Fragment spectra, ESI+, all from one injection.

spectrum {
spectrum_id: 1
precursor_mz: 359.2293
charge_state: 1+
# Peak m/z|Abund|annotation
200.139|100.0|C9H18N3O2+
86.097|72.9|C5H12N+
155.118|21.7|C8H15N2O+
228.134|19.7|C10H18N3O3+
183.113|18.6|C9H15N2O2+
70.065|12.8|C4H8N+
141.102|12.8|C7H13N2O+
201.143|10.3|
132.102|6.4|C6H14NO2+
87.055|4.4|C3H7N2O+
325.176|3.8|
72.081|3.4|
84.081|3.3|
87.100|3.2|
130.086|3.2|
69.070|3.0|
166.086|2.8|
98.024|2.7|
120.081|2.7|
88.039|2.4|
245.112|2.2|
156.122|2.1|
116.071|2.1|
229.137|2.1|
255.170|2.0|
138.091|2.0|
}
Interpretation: Tentatively Asn-Leu-Ile, CCC(C)C(NC(=O)C(CC(C)C)NC(=O)C(N)CC(N)=O)C(=O)O or a related isomer (C16H30N4O5, [M+H]+). Likely class: Polypeptides. Estimated probability 0.52. Retention 131 s.

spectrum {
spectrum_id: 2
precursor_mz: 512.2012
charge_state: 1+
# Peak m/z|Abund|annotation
70.065|100.0|C4H8N+
327.134|98.6|C18H19N2O4+
86.097|96.1|C5H12N+
72.081|81.1|C4H10N+
287.139|45.9|C16H19N2O3+
140.070|45.6|C7H10NO2+
120.081|40.9|C8H10N+
136.076|33.4|C8H10NO+
84.081|32.0|C5H10N+
353.114|31.6|C19H17N2O5+
110.071|29.7|C5H8N3+
187.144|29.7|C9H19N2O2+
148.076|27.0|C9H10NO+
299.138|25.4|C14H21NO6+•
468.213|24.8|C25H30N3O6+ (loss of CO2)
129.102|21.0|C6H13N2O+
84.044|20.6|C4H6NO+
116.071|20.4|C5H10NO2+
130.086|18.6|C6H12NO2+
328.137|17.6|
101.071|17.1|C4H9N2O+
143.118|17.0|C7H15N2O+
102.055|16.7|C4H8NO2+
265.154|16.7|C14H21N2O3+
267.113|15.5|C16H15N2O2+
315.032|14.3|
156.077|13.0|C6H10N3O2+
60.045|11.8|C2H6NO+
}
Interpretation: Ion formula probably C26H30N3O8+. A better scan would help confirm this. Estimated probability 0.72. Retention 134 s.

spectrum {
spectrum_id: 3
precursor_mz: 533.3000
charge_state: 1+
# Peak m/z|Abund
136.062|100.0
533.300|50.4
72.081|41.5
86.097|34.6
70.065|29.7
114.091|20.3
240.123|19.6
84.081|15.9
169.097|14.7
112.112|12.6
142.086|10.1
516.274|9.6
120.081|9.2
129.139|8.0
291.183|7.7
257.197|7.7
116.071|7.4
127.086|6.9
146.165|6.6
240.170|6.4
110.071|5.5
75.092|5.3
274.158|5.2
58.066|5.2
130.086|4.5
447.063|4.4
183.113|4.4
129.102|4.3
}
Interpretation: Low-mass fragments fit 146.165 C7H20N3+, 136.062 C5H6N5+, 129.139 C7H17N2+, 120.081 C8H10N+, 116.071 C5H10NO2+, 114.091 C6H12NO+, 112.112 C7H14N+, 110.071 C5H8N3+, 86.097 C5H12N+, 84.081 C5H10N+, 75.092 C3H11N2+, 72.081 C4H10N+, 70.065 C4H8N+, 58.066 C3H8N+. Formula candidates: C22H39F2N8O5+, score 0.49. Retention 134 s.

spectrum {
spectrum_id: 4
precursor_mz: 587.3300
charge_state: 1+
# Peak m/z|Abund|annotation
86.097|100.0|C5H12N+
70.065|91.1|C4H8N+
216.123|80.6|C10H18NO4+
295.165|69.4|C15H23N2O4+
72.081|56.2|C4H10N+
247.144|49.5|C14H19N2O2+
551.307|45.6|C27H43N4O8+ (loss of 2 H2O)
183.149|39.8|C10H19N2O+
503.286|39.1|
277.155|30.7|C15H21N2O3+
211.144|30.2|C11H19N2O2+
84.081|30.0|C5H10N+
116.070|27.9|C5H10NO2+
180.102|27.2|C10H14NO2+
275.139|25.0|C15H19N2O3+
150.091|23.2|C9H12NO+
198.113|23.1|C10H16NO3+
110.071|19.6|C5H8N3+
533.298|19.6|C27H41N4O7+ (loss of 3 H2O)
84.045|17.4|C4H6NO+
120.081|17.4|C8H10N+
305.149|16.9|C16H21N2O4+
323.160|16.6|C16H23N2O5+
436.244|15.6|C22H34N3O6+
98.060|14.0|C5H8NO+
504.290|13.9|
136.076|13.9|C8H10NO+
197.128|12.5|C10H17N2O2+
}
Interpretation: Ion formula probably C27H47N4O10+. This ion alone may not settle the call. Estimated probability 0.51. Retention 134 s.

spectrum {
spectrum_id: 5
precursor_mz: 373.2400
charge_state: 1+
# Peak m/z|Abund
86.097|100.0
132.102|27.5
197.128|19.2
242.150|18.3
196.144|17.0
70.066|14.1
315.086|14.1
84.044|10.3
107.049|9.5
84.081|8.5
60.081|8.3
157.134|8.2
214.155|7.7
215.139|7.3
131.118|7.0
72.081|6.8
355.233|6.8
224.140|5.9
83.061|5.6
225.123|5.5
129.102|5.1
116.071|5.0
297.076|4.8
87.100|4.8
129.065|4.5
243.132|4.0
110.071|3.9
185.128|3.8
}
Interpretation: Low-mass fragments fit 157.134 C8H17N2O+, 116.071 C5H10NO2+, 86.097 C5H12N+, 84.081 C5H10N+, 84.044 C4H6NO+, 83.061 C4H7N2+, 72.081 C4H10N+, 70.066 C4H8N+, 60.081 C3H10N+. Retention 135 s.

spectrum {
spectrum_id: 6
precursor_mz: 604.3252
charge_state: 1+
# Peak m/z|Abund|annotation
206.118|100.0|C12H16NO2+
150.092|47.0|C9H12NO+
520.280|29.8|C30H38N3O5+ (loss of CH8O4)
180.102|29.6|C10H14NO2+
70.065|27.7|C4H8N+
84.081|21.8|C5H10N+
86.097|19.4|C5H12N+
550.292|18.2|C31H40N3O6+ (loss of 3 H2O)
72.081|17.7|C4H10N+
275.175|17.5|C16H23N2O2+
162.092|12.0|C10H12NO+
107.049|10.9|C7H7O+
207.121|10.4|
604.323|10.3|C31H46N3O9+ precursor
521.288|9.9|
198.112|8.3|C10H16NO3+
136.075|7.0|C8H10NO+
551.293|6.7|
120.081|6.5|C8H10N+
277.191|6.2|C16H25N2O2+
220.133|6.1|C13H18NO2+
84.045|5.9|C4H6NO+
71.050|5.7|C4H7O+
442.271|5.6|C25H36N3O4+
116.071|5.5|C5H10NO2+
85.028|5.4|C4H5O2+
366.218|5.4|C22H28N3O2+
81.034|5.0|C5H5O+
}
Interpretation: Ion formula probably C31H46N3O9+. Estimated probability 0.59. Retention 135 s.
Chance of each structure for C31H45N3O9 [M+H]+: O=C(CCc1ccc(O)cc1)NCCCN(CCCCNCC(=O)C(O)C(O)C(O)CO)C(=O)CCc1ccc(O)cc1 (in silico) 0.14; something else 0.86

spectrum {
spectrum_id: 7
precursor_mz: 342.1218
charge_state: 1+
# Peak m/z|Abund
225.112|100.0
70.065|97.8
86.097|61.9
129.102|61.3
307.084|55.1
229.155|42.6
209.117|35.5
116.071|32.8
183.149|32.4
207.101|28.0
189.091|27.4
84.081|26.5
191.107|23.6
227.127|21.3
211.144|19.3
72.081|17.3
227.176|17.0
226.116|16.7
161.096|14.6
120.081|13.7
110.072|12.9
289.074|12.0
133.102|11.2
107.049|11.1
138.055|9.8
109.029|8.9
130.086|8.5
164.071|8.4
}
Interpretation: Ion formula probably C12H24NO8S+. A better scan would help confirm this. Much of the strong signal is not assigned to this ion. Retention 136 s.

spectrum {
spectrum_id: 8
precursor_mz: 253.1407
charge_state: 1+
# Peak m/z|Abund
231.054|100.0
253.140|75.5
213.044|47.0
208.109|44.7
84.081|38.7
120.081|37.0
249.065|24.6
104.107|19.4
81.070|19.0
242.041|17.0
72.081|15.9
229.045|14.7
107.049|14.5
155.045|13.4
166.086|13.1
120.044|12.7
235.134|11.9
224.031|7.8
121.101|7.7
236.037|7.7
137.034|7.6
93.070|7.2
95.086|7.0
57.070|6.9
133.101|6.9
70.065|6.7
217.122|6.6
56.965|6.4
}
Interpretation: Low-mass fragments fit 120.081 C8H10N+, 104.107 C5H14NO+, 95.086 C7H11+, 84.081 C5H10N+, 81.070 C6H9+, 72.081 C4H10N+, 70.065 C4H8N+, 57.070 C4H9+. Retention 137 s.

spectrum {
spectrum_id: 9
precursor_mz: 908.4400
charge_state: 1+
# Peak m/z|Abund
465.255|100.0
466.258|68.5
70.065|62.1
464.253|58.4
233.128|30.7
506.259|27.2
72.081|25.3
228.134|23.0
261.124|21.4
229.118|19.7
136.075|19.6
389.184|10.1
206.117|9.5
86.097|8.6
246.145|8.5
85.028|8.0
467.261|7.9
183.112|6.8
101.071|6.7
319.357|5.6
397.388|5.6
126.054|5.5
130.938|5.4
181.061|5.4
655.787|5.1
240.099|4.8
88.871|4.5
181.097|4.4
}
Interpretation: Low-mass fragments fit 101.071 C4H9N2O+, 86.097 C5H12N+, 85.028 C4H5O2+, 72.081 C4H10N+, 70.065 C4H8N+. Retention 137 s.

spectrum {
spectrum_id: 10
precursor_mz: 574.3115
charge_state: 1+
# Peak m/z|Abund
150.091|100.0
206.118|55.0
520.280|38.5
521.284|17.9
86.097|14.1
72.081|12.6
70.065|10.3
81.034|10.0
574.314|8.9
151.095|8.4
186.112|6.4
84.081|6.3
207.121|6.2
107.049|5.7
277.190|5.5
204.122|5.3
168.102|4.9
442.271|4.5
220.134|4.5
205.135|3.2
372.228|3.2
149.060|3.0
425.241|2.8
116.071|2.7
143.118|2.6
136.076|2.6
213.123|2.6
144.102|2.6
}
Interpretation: Mass differences fit 3 H2O to 520.280. Low-mass fragments fit 150.091 C9H12NO+, 86.097 C5H12N+, 84.081 C5H10N+, 81.034 C5H5O+, 72.081 C4H10N+, 70.065 C4H8N+. Formula candidates: C30H44N3O8+, score 0.09. Retention 139 s.

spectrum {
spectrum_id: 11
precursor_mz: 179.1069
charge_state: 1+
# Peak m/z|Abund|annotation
119.086|100.0|C9H11+ (loss of C2H4O2)
133.101|27.8|C10H13+ (loss of CH2O2)
119.049|23.4|C8H7O+ (loss of C3H8O)
91.054|23.4|C7H7+ (loss of C4H8O2)
179.107|18.8|C11H15O2+ precursor
161.096|14.2|C11H13O+ (loss of H2O)
137.096|11.4|C9H13O+ (loss of C2H2O)
120.089|10.0|
58.066|9.8|
117.070|5.6|C9H9+ (loss of C2H6O2)
105.070|3.9|
134.105|3.5|
120.052|2.9|
}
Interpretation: Ion C11H15O2+, likely [M+H]+ of C11H14O2; structure open. Estimated probability 0.77. Retention 139 s.

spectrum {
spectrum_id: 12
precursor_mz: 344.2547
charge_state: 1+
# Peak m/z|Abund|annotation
86.097|100.0|C5H12N+
185.165|62.3|C10H21N2O+
72.081|38.7|C4H10N+
213.160|21.1|C11H21N2O2+
199.181|9.8|C11H23N2O+
186.168|6.5|
245.186|5.4|C12H25N2O3+ (loss of C5H9NO)
87.100|5.1|
70.065|4.9|C4H8N+
132.102|3.6|
227.176|3.2|
214.163|3.0|
84.081|2.8|
116.071|2.1|
69.070|2.0|
}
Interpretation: Tentatively Val-Leu-Ile, CCC(C)C(NC(=O)C(CC(C)C)NC(=O)C(N)C(C)C)C(=O)O or a related isomer (C17H33N3O4, [M+H]+). Estimated probability 0.52. Retention 139 s.
Chance of each structure for C17H33N3O4 [M+H]+: Val-Ile-Ile, CCC(C)C(NC(=O)C(NC(=O)C(N)C(C)C)C(C)CC)C(=O)O 0.06; Val-Ile-Leu, CCC(C)C(NC(=O)C(N)C(C)C)C(=O)NC(CC(C)C)C(=O)O 0.04; Val-Leu-Ile, CCC(C)C(NC(=O)C(CC(C)C)NC(=O)C(N)C(C)C)C(=O)O 0.03; something else 0.87

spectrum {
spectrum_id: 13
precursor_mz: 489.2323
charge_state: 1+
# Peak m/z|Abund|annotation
489.234|100.0|C24H33N4O7+ precursor
70.065|94.4|C4H8N+
86.097|38.2|C5H12N+
113.071|28.7|C5H9N2O+
297.111|22.4|C18H17O4+
72.081|20.2|C4H10N+
84.081|16.7|C5H10N+
112.087|14.3|C5H10N3+
255.102|14.3|C16H15O3+
471.225|12.9|C24H31N4O6+ (loss of H2O)
219.065|11.5|
120.081|11.4|C8H10N+
103.039|10.8|C4H7O3+
116.071|10.6|C5H10NO2+
130.086|9.4|C6H12NO2+
110.071|8.3|C5H8N3+
84.045|7.7|C4H6NO+
129.102|6.7|C6H13N2O+
89.060|6.4|
107.049|6.0|C7H7O+
129.113|5.4|C5H13N4+
136.076|5.4|C8H10NO+
394.165|5.0|C23H24NO5+ (loss of CH9N3O2)
472.222|4.9|
354.171|4.9|C21H24NO4+
409.177|4.9|C23H25N2O5+ (loss of CH8N2O2)
74.060|4.6|C3H8NO+
366.172|4.5|
}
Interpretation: Ion C24H33N4O7+, likely [M+H]+ of C24H32N4O7; structure open. A better scan would help confirm this. Estimated probability 0.75. Retention 140 s.

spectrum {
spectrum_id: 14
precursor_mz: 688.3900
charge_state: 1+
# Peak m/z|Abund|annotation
86.097|100.0|C5H12N+
72.081|36.2|C4H10N+
242.150|33.6|C11H20N3O3+
70.065|31.1|C4H8N+
131.118|27.3|C6H15N2O+
225.124|13.5|C11H17N2O3+
120.081|12.9|C8H10N+
84.081|12.2|C5H10N+
84.045|11.8|C4H6NO+
298.139|10.7|C13H20N3O5+
136.076|7.2|C8H10NO+
116.071|7.1|C5H10NO2+
258.109|7.1|
199.071|6.1|C8H11N2O4+
371.193|6.0|
129.102|6.0|C6H13N2O+
159.092|5.5|C10H11N2+
101.071|5.2|C4H9N2O+
208.097|5.0|C11H14NO3+
201.123|3.6|
440.212|3.5|
241.082|3.4|
213.124|3.4|
126.055|3.3|
87.100|3.2|
138.055|3.2|
159.113|3.0|
102.055|3.0|
}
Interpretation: Ion C30H54N7O11+, likely [M+H]+ of C30H53N7O11; structure open. Estimated probability 0.73. Retention 140 s.

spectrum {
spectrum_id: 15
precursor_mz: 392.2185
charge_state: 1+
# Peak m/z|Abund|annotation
199.144|100.0|C10H19N2O2+
86.097|60.9|C5H12N+
149.024|44.1|C8H5O3+
98.096|42.6|C6H12N+
88.076|32.1|C4H10NO+
70.065|19.2|C4H8N+
120.081|18.6|C8H10N+
84.081|18.5|C5H10N+
227.139|18.5|C11H19N2O3+
200.148|13.6|
171.149|13.5|C9H19N2O+
72.081|12.7|C4H10N+
166.086|9.8|C9H12NO2+
155.118|9.8|C8H15N2O+
247.181|6.8|C15H23N2O+
71.086|6.6|C5H11+
311.196|6.5|C16H27N2O4+ (loss of C4H3NO)
57.070|6.0|C4H9+
69.070|5.9|C5H9+
167.034|5.7|C8H7O4+
142.122|5.5|C8H16NO+
84.045|5.3|C4H6NO+
86.060|4.9|C4H8NO+
116.071|4.5|C5H10NO2+
150.027|4.5|
110.071|4.3|C5H8N3+
130.086|4.1|C6H12NO2+
159.092|4.1|C10H11N2+
}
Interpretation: Ion formula probably C20H30N3O5+. Estimated probability 0.62. Retention 141 s.

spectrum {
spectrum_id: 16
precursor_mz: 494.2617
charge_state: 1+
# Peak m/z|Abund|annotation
494.262|100.0|C23H36N5O7+ precursor
86.097|14.6|C5H12N+
110.071|7.0|C5H8N3+
70.065|6.3|C4H8N+
223.156|5.8|C11H19N4O+
84.081|5.4|C5H10N+
72.081|4.9|C4H10N+
159.091|4.4|C10H11N2+
251.150|4.0|
120.081|3.6|C8H10N+
466.271|3.0|
136.076|3.0|C8H10NO+
129.102|2.6|C6H13N2O+
178.134|2.5|C10H16N3+
100.076|2.3|C5H10NO+
112.112|2.2|C7H14N+
155.118|1.9|C8H15N2O+
116.071|1.8|C5H10NO2+
84.044|1.6|C4H6NO+
130.086|1.6|C6H12NO2+
98.096|1.6|C6H12N+
201.123|1.5|C9H17N2O3+
346.221|1.4|
173.128|1.4|C8H17N2O2+
147.113|1.3|C6H15N2O2+
478.270|1.3|
421.212|1.3|
452.255|1.2|
}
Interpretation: Ion formula probably C23H36N5O7+. A better scan would help confirm this. Estimated probability 0.65. Retention 141 s.

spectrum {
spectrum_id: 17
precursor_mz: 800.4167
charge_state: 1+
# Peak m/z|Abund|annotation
101.071|100.0|C4H9N2O+
70.065|55.6|C4H8N+
84.045|36.7|C4H6NO+
226.119|25.0|C10H16N3O3+
157.098|24.0|C7H13N2O2+
86.097|21.6|C5H12N+
313.148|11.5|C12H25O9+
129.066|11.4|C5H9N2O2+
185.092|11.0|C8H13N2O3+
115.087|10.9|C5H11N2O+
295.139|8.1|C12H23O8+
426.235|7.7|
197.128|7.5|C10H17N2O2+
102.055|6.3|C4H8NO2+
84.081|6.2|C5H10N+
278.112|6.0|C9H12N9O2+
167.082|6.0|C8H11N2O2+
225.124|5.6|C11H17N2O3+
242.150|3.6|
214.155|3.5|
72.081|3.4|
198.124|3.3|
339.202|3.2|
102.074|2.8|
136.076|2.7|
555.281|2.7|
126.055|2.6|
398.241|2.4|
}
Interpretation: Ion C34H58N9O13+, likely [M+H]+ of C34H57N9O13; structure open. Estimated probability 0.78. Retention 141 s.

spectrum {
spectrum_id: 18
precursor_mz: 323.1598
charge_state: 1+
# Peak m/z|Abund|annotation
164.071|100.0|C9H10NO2+
182.081|86.1|C9H12NO3+
124.076|22.2|C7H10NO+
165.074|10.1|
183.085|9.2|
136.076|8.9|C8H10NO+
195.138|5.0|C12H19O2+
86.097|4.2|C5H12N+
213.149|4.2|C12H21O3+
136.062|4.1|
81.070|3.3|
84.081|2.6|
70.065|2.3|
}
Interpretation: Ion formula probably C16H23N2O5+. Estimated probability 0.51. Retention 142 s.

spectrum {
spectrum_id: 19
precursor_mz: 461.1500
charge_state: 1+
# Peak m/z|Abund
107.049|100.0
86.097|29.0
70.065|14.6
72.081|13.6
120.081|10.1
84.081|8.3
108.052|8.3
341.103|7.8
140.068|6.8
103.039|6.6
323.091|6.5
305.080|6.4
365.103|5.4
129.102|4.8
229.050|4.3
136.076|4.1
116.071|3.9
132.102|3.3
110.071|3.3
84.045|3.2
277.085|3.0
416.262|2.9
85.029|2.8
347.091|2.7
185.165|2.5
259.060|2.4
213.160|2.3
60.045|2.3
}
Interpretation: Low-mass fragments fit 120.081 C8H10N+, 107.049 C7H7O+, 103.039 C4H7O3+, 86.097 C5H12N+, 84.081 C5H10N+, 72.081 C4H10N+, 70.065 C4H8N+. Retention 142 s.

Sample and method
Organism: Mus musculus
Mass spectrometer: Q Exactive
Preparation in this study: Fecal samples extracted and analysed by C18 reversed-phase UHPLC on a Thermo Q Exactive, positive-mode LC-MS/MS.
Method: C18 RP UHPLC, Q Exactive, positive mode
Time: day 4 of sleep disruption
Medium: regular chow diet
Treatment: sleep disruption
Latitude and longitude as deposited: 42.06 N, 87.67 W
Strain: C57BL/6N
Material: feces
Project: ONR MouseStudy
